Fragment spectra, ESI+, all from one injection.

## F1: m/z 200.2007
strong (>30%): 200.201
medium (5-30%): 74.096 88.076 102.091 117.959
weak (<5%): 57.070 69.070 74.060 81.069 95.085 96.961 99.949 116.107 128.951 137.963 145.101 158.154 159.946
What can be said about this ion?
C12H26NO+; most likely C12H25NO as [M+H]+. No structure assigned. (p = 0.72). RT 658 s.
Fragment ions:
m/z 57.070 C4H9+
m/z 69.070 C5H9+
m/z 74.060 C3H8NO+
m/z 74.096 C4H12N+
m/z 81.069 C6H9+
m/z 88.076 C4H10NO+
m/z 95.085 C7H11+
m/z 102.091 C5H12NO+ (loss of C7H14)
m/z 116.107 C6H14NO+ (loss of C6H12)
m/z 158.154 C9H20NO+ (loss of C3H6)
m/z 200.201 precursor
Chance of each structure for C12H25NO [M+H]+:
N,N-diethyloctanamide, CCCCCCCC(=O)N(CC)CC, p=0.10
Dodecanamide, CCCCCCCCCCCC(N)=O, p=0.05
none of these, p=0.85

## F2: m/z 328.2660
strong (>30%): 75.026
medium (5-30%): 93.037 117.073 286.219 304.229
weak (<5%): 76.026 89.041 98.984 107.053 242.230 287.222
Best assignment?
Formula candidates: C19H38NOS+ (73% of fragment height). Neutral losses: C3H6 to 286.219. RT 659 s.

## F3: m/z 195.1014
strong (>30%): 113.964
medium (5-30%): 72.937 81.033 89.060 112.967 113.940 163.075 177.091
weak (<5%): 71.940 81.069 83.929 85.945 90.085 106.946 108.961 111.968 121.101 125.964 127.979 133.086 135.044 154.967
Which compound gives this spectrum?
C11H15O3+; most likely C11H14O3 as [M+H]+. No structure assigned. Some main peaks are unassigned, so the spectrum may be mixed. RT 660 s.

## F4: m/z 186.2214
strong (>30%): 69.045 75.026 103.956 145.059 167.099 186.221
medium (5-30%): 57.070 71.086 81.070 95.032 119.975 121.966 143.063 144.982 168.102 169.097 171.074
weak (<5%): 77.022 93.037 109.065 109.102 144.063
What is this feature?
Tentative composition C12H28N+. The call may need more than this one scan. Some main peaks are unassigned, so the spectrum may be mixed. RT 660 s.

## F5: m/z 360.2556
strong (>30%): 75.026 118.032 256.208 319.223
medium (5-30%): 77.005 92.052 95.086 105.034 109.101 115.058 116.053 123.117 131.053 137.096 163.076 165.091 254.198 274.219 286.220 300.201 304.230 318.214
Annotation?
Fragments with one fitting formula: 123.117 C9H15+, 109.101 C8H13+, 95.086 C7H11+. RT 660 s.

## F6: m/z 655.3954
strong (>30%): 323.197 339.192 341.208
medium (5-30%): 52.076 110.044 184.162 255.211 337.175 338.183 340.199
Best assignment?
Formula candidates: C37H55N2O8+ (89% of fragment height). RT 661 s.

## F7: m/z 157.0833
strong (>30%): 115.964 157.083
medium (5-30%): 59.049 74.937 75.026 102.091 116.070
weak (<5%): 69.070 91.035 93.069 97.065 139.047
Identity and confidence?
Fragments with one fitting formula: 116.070 C5H10NO2+, 59.049 C3H7O+. RT 661 s.

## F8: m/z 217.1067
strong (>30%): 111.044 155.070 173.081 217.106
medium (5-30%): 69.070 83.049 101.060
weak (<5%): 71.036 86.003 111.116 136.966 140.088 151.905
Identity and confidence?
[M+H]+ of C10H16O5; a weak lead is Lactone G (AA-DEG), O=C1CCCCC(=O)OCCOCCO1 or something close to it. (p = 0.67). RT 661 s.
Fragment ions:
m/z 69.070 C5H9+
m/z 83.049 C5H7O+
m/z 101.060 C5H9O2+
m/z 111.044 C6H7O2+
m/z 155.070 C8H11O3+ (loss of C2H6O2)
m/z 173.081 C8H13O4+ (loss of C2H4O)
m/z 217.106 precursor
Chance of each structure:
Lactone G (AA-DEG), O=C1CCCCC(=O)OCCOCCO1 as [M+H]+, p=0.47
bis(2-hydroxyethyl) hexanedioate, O=C(CCCCC(=O)OCCO)OCCO as [M+H-H2O]+, p=0.07
6-[2-(2-hydroxyethoxy)ethoxy]-6-oxohexanoic acid, O=C(O)CCCCC(=O)OCCOCCO as [M+H-H2O]+, p=0.06
none of these, p=0.40

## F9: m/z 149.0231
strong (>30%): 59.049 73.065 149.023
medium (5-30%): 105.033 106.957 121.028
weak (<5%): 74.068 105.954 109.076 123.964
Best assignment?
The ion is C8H5O3+. This scan alone may not settle the call. RT 662 s.

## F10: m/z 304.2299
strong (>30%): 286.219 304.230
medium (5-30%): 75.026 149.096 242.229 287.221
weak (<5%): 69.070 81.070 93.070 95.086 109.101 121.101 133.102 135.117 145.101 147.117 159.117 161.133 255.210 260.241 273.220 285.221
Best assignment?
Formula candidates: C16H34NO2S+ (77% of fragment height). Top candidate: [M+H]+ of C16H33NO2S. Assuming C16H34NO2S+: assigned ions: 286.219 C16H32NOS+, 149.096 C10H13O+, 75.026 C3H7S+. Neutral losses: H2O to 286.219. RT 663 s.

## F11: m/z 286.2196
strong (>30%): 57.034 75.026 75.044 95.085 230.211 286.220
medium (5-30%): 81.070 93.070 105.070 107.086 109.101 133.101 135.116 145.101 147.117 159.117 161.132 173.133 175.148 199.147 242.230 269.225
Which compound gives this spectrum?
Neutral losses: CO2 to 242.230. Fragments with one fitting formula: 109.101 C8H13+, 95.085 C7H11+, 81.070 C6H9+, 75.044 C3H7O2+, 57.034 C3H5O+. RT 664 s.

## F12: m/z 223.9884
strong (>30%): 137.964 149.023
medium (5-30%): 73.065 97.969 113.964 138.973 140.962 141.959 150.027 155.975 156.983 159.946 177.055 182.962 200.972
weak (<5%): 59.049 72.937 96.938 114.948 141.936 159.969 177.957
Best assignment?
Reads as inorganic or metal-containing ion. (p = 0.80). RT 666 s.

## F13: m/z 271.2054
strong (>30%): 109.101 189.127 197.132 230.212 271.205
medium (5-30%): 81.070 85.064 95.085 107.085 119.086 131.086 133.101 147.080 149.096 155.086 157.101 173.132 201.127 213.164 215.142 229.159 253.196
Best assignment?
The ion is C19H27O+. (p = 0.98). RT 668 s.
Fragment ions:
m/z 81.070 C6H9+
m/z 85.064 C5H9O+
m/z 95.085 C7H11+
m/z 107.085 C8H11+
m/z 109.101 C8H13+
m/z 119.086 C9H11+
m/z 131.086 C10H11+
m/z 133.101 C10H13+
m/z 147.080 C10H11O+
m/z 149.096 C10H13O+
m/z 155.086 C12H11+
m/z 157.101 C12H13+
m/z 173.132 C13H17+ (loss of C6H10O)
m/z 189.127 C13H17O+ (loss of C6H10)
m/z 197.132 C15H17+ (loss of C4H10O)
m/z 201.127 C14H17O+ (loss of C5H10)
m/z 213.164 C16H21+ (loss of C3H6O)
m/z 215.142 C15H19O+ (loss of C4H8)
m/z 229.159 C16H21O+ (loss of C3H6)
m/z 253.196 C19H25+ (loss of H2O)
m/z 271.205 precursor

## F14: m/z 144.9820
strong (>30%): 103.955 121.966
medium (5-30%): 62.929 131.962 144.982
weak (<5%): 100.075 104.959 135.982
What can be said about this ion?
Reads as inorganic or metal-containing ion. (p = 0.80). RT 670 s.

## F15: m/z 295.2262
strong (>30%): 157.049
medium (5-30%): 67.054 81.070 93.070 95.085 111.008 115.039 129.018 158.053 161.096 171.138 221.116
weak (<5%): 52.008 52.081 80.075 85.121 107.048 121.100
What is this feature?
The ion is C18H31O3+. This scan alone may not settle the call. Some main peaks are unassigned, so the spectrum may be mixed. RT 670 s.

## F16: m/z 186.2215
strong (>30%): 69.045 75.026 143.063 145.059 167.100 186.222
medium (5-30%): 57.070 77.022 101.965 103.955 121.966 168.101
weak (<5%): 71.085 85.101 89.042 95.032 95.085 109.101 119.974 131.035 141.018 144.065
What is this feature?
Tentative composition C12H28N+. The call may need more than this one scan. Some main peaks are unassigned, so the spectrum may be mixed. RT 671 s.

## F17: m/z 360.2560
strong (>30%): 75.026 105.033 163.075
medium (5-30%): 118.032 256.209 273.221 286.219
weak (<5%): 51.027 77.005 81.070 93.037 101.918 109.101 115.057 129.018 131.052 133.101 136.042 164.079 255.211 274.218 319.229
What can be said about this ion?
Formula candidates: C19H38NO3S+ (91% of fragment height). Top candidate: [M+H]+ of C19H37NO3S. Assuming C19H38NO3S+: main product ions: 286.219 C16H32NOS+, 273.221 C19H29O+, 256.209 C15H30NS+, 163.075 C10H11O2+, 131.052 C6H11OS+, 118.032 C4H8NOS+, 105.033 C7H5O+, 75.026 C3H7S+. RT 671 s.

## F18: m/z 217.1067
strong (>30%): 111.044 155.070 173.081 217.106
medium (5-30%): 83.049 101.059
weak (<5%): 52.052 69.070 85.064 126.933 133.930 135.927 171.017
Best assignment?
[M+H]+ of C10H16O5; best candidate, uncertain: Lactone G (AA-DEG), O=C1CCCCC(=O)OCCOCCO1. (p = 0.60). RT 672 s.
Fragment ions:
m/z 69.070 C5H9+
m/z 83.049 C5H7O+
m/z 85.064 C5H9O+
m/z 101.059 C5H9O2+
m/z 111.044 C6H7O2+
m/z 155.070 C8H11O3+ (loss of C2H6O2)
m/z 173.081 C8H13O4+ (loss of C2H4O)
m/z 217.106 precursor
Chance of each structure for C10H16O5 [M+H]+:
Lactone G (AA-DEG), O=C1CCCCC(=O)OCCOCCO1, p=0.60
none of these, p=0.40

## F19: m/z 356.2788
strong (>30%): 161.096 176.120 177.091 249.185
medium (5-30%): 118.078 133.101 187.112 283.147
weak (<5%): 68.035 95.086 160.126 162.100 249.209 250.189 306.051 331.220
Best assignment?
[M+NH4]+ of C20H34O4; best candidate, uncertain: 1,4-bis(2-tert-butylperoxypropan-2-yl)benzene, CC(C)(C)OOC(C)(C)c1ccc(C(C)(C)OOC(C)(C)C)cc1. (p = 0.56). RT 673 s.
Fragment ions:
m/z 95.086 C7H11+
m/z 118.078 C9H10+•
m/z 133.101 C10H13+
m/z 161.096 C11H13O+
m/z 176.120 C12H16O+•
m/z 177.091 C11H13O2+
m/z 187.112 C13H15O+
Chance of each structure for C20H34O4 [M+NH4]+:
1,4-bis(2-tert-butylperoxypropan-2-yl)benzene, CC(C)(C)OOC(C)(C)c1ccc(C(C)(C)OOC(C)(C)C)cc1, p=0.56
none of these, p=0.44

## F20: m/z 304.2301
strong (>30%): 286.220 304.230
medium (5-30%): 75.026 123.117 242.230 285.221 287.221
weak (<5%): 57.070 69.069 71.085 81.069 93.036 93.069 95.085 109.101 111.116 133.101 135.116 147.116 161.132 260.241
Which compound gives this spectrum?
Formula candidates: C16H34NO2S+ (78% of fragment height). Neutral losses: H2O to 286.220. RT 674 s.

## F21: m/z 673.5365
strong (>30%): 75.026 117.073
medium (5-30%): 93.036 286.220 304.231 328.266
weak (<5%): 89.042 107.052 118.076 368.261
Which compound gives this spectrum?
Formula candidates: C41H73N2O3S+ (96% of fragment height). RT 675 s.

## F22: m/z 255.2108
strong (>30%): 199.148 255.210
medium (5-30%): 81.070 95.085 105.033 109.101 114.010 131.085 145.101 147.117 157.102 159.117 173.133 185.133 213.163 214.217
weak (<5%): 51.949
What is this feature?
Tentative composition C19H27+. (p = 0.79). RT 676 s.
Fragment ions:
m/z 81.070 C6H9+
m/z 95.085 C7H11+
m/z 109.101 C8H13+
m/z 131.085 C10H11+
m/z 145.101 C11H13+
m/z 147.117 C11H15+
m/z 157.102 C12H13+ (loss of C7H14)
m/z 159.117 C12H15+ (loss of C7H12)
m/z 173.133 C13H17+ (loss of C6H10)
m/z 185.133 C14H17+ (loss of C5H10)
m/z 199.148 C15H19+ (loss of C4H8)
m/z 213.163 C16H21+ (loss of C3H6)
m/z 255.210 precursor

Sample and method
Organisms in the study include: Aspergillaceae sp., Meruliaceae sp.
Instrument: Q Exactive Plus
Run details: extract: ethanol swab extract; material: surface swab of wetted wood coupon (microbial growth); method: reverse phase LC-MS/MS, Q Exactive Plus
Data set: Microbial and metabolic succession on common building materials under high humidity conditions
